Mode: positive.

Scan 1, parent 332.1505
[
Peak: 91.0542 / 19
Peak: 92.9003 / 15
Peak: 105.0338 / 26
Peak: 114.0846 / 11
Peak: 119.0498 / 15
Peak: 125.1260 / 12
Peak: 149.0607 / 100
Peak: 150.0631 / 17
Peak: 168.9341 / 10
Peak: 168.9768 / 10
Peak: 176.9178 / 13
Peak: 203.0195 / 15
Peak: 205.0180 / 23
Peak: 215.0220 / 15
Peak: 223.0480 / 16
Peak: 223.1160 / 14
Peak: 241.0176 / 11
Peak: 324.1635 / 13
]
C18H22NO5+; most likely C18H21NO5 as [M+H]+. No structure assigned. Observed at 6.2 min.

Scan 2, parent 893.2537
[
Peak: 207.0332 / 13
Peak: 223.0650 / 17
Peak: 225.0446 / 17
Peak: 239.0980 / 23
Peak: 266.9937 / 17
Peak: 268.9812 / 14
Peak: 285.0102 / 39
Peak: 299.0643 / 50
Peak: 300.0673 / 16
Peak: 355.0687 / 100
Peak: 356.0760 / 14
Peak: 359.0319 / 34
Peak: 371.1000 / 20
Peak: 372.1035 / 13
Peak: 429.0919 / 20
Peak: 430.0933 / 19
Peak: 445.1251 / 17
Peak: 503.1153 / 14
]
Likely siloxane background ion. Observed at 9.5 min.

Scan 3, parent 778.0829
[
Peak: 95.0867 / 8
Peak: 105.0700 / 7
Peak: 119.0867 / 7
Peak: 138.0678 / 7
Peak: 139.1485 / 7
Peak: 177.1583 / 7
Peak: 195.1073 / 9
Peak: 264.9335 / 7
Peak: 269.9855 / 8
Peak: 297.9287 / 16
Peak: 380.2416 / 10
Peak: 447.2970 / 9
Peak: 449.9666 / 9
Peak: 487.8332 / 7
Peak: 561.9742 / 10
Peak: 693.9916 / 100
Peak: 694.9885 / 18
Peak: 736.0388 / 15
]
Small ions: 139.1485 C10H19+, 119.0867 C9H11+, 105.0700 C8H9+. Observed at 9.5 min.

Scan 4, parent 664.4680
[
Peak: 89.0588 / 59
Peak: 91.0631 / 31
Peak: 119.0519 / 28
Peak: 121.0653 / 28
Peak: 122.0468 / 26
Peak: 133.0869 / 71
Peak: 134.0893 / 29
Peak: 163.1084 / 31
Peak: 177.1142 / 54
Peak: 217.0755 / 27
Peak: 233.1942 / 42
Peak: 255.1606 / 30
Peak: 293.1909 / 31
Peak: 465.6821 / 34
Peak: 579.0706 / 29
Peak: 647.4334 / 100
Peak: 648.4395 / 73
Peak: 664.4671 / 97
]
Small ions: 133.0869 C6H13O3+, 121.0653 C8H9O+. Commonly read as 133.0869 (polyethylene glycol unit), though other structures fit. Observed at 5.4 min.

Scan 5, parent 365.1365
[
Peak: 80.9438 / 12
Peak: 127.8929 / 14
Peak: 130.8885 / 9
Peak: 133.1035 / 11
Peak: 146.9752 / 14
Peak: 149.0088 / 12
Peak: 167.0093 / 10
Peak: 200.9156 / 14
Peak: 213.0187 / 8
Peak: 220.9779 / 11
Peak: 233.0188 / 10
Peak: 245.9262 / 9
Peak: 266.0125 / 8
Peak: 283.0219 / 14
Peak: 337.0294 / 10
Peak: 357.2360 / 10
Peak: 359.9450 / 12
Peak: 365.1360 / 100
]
Best ion formula, uncertain: C20H22NaO5+. This scan alone may not settle the call. Much of the strong signal is not assigned to this ion. Observed at 0.7 min.

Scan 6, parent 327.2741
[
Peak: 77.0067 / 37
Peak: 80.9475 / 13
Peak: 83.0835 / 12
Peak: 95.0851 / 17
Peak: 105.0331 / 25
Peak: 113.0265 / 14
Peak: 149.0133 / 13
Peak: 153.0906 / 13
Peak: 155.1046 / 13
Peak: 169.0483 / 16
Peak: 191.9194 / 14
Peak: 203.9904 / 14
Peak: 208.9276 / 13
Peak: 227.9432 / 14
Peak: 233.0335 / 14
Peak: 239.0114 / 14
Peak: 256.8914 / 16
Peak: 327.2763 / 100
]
Small ions: 95.0851 C7H11+. Observed at 6.1 min.

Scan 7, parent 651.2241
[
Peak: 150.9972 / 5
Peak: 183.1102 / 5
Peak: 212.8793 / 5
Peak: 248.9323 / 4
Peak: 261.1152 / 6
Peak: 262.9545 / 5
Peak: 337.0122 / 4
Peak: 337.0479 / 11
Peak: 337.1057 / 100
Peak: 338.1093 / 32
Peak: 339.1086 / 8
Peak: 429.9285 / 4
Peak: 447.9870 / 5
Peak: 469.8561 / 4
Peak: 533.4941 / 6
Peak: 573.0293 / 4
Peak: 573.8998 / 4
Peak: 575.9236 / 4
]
Best ion formula, uncertain: C36H36NaO10+. This scan alone may not settle the call. Observed at 4.2 min.

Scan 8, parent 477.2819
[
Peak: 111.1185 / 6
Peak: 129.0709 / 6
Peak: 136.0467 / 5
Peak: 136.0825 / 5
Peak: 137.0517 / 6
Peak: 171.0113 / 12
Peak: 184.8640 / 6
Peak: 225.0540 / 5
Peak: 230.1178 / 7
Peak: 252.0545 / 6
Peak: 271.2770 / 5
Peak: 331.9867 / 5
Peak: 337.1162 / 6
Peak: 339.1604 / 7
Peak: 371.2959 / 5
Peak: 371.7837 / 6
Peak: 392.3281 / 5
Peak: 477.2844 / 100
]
Small ions: 129.0709 C10H9+. Observed at 9.4 min.

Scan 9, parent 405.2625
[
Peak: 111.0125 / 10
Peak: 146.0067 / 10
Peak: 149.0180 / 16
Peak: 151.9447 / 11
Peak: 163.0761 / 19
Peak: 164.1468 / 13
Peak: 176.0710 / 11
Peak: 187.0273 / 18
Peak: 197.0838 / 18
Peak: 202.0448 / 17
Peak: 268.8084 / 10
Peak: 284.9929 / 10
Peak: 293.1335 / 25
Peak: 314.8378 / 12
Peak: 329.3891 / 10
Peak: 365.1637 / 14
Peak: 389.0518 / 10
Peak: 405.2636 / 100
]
Ion formula C22H38NaO5+; adduct and structure open. Another ion of the same compound would help confirm this. Much of the strong signal is not assigned to this ion. Observed at 5.4 min.

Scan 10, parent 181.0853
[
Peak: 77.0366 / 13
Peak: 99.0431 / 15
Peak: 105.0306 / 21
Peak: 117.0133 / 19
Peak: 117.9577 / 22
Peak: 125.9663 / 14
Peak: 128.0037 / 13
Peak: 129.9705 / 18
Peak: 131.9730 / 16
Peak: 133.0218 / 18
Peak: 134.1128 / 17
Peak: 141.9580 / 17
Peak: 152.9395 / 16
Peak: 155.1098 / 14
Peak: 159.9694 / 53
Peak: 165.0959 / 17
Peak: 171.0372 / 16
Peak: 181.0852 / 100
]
Best ion formula, uncertain: C10H13O3+. Another ion of the same compound would help confirm this. Much of the strong signal is not assigned to this ion. Observed at 4.6 min.

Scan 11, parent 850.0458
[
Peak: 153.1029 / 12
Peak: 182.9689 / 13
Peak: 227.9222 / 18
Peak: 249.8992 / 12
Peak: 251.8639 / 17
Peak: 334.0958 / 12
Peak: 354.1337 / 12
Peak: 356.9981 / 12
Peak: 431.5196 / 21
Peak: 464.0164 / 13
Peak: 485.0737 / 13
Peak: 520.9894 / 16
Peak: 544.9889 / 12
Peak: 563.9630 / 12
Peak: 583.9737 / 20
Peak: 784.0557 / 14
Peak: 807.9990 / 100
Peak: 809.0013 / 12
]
Losses from the precursor: C3H6 to 807.9990. Small ions: 153.1029 C8H13N2O+. Observed at 4.2 min.

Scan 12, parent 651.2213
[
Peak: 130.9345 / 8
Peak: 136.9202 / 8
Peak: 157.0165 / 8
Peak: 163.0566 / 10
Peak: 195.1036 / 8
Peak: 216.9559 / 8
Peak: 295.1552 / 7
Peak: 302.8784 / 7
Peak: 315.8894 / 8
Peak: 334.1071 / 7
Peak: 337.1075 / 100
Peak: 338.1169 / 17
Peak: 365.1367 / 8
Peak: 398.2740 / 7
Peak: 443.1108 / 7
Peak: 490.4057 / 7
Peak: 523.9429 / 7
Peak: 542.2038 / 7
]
Best ion formula, uncertain: C36H36NaO10+. Observed at 5.3 min.

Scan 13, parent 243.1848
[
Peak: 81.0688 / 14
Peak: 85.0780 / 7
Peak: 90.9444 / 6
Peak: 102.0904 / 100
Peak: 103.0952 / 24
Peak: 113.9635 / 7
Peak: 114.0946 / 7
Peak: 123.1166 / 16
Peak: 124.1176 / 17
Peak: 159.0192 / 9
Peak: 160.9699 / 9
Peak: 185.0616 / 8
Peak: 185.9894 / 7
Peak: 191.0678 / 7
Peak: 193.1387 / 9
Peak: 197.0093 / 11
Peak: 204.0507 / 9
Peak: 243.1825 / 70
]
Small ions: 123.1166 C9H15+. Observed at 2.6 min.

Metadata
Acquired on: maXis
Study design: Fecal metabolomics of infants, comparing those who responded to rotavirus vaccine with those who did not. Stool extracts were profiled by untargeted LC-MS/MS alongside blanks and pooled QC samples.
This injection: run type: blank
Project: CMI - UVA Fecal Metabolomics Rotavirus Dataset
Keywords: CMI, GNPS, Fecal, Metabolomics
